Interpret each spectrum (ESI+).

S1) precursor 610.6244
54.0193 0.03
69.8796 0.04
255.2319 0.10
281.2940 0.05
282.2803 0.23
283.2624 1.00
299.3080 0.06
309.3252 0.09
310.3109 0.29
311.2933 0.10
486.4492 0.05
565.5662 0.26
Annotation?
Formula: undetermined. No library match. tR 677 s.

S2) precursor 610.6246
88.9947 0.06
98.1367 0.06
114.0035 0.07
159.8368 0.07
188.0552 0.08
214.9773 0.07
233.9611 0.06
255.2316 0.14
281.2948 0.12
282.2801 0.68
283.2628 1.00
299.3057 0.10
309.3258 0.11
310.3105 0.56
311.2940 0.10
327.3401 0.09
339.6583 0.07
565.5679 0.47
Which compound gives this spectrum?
Formula: undetermined. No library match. tR 638 s.

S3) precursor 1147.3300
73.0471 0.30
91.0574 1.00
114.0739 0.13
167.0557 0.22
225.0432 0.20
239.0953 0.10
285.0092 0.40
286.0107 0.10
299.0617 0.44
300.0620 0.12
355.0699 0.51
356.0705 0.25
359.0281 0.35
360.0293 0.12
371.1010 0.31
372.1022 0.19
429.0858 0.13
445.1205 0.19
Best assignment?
Reads as siloxane background ion. Confidence 0.95. tR 737 s.

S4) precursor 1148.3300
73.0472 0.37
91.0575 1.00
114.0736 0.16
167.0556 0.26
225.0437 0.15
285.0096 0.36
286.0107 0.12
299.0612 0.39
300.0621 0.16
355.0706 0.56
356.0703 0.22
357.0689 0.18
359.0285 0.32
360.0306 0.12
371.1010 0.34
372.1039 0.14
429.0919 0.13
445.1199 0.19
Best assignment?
Reads as siloxane background ion. Confidence 0.95. tR 741 s.

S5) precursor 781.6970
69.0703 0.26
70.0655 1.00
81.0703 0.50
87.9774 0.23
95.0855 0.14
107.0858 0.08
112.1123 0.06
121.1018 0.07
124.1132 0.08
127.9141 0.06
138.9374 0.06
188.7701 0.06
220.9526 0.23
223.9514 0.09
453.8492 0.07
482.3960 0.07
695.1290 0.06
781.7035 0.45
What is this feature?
Fragments with one fitting formula: 124.1132 C8H14N+, 121.1018 C9H13+, 112.1123 C7H14N+, 107.0858 C8H11+, 95.0855 C7H11+, 81.0703 C6H9+, 70.0655 C4H8N+, 69.0703 C5H9+. Commonly read as 70.0655 (proline immonium), though other structures fit. Formula: undetermined. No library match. tR 710 s.

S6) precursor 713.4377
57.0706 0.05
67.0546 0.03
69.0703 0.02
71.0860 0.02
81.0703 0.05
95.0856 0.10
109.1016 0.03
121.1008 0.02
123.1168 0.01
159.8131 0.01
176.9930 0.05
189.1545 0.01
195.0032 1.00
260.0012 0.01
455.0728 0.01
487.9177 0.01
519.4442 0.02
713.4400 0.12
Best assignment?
Fragments with one fitting formula: 95.0856 C7H11+, 81.0703 C6H9+, 57.0706 C4H9+. Formula: undetermined. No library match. tR 585 s.

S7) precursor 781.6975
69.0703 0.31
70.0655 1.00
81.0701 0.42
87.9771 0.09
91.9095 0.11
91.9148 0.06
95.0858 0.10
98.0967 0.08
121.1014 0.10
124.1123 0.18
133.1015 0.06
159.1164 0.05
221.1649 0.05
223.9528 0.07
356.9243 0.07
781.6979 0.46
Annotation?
Fragments with one fitting formula: 133.1015 C10H13+, 124.1123 C8H14N+, 121.1014 C9H13+, 98.0967 C6H12N+, 95.0858 C7H11+, 81.0701 C6H9+, 70.0655 C4H8N+, 69.0703 C5H9+. Commonly read as 70.0655 (proline immonium), though other structures fit. Formula: undetermined. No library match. tR 758 s.

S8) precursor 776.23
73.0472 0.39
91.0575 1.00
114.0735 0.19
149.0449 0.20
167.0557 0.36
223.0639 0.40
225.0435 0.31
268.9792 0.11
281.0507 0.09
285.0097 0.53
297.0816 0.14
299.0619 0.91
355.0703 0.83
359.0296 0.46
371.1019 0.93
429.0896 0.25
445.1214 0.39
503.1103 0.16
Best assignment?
Reads as siloxane background ion. Confidence 0.95. tR 665 s.

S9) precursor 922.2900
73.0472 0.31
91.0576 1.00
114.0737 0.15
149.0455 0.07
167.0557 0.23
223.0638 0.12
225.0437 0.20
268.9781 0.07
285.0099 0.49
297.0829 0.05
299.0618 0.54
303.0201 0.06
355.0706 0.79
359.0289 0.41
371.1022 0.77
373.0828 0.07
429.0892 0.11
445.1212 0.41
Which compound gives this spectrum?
Reads as siloxane background ion. Confidence 0.95. tR 697 s.

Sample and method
Mass spectrometer: Q Exactive
Run type: blank
Study: Fungal Siderophores
Repository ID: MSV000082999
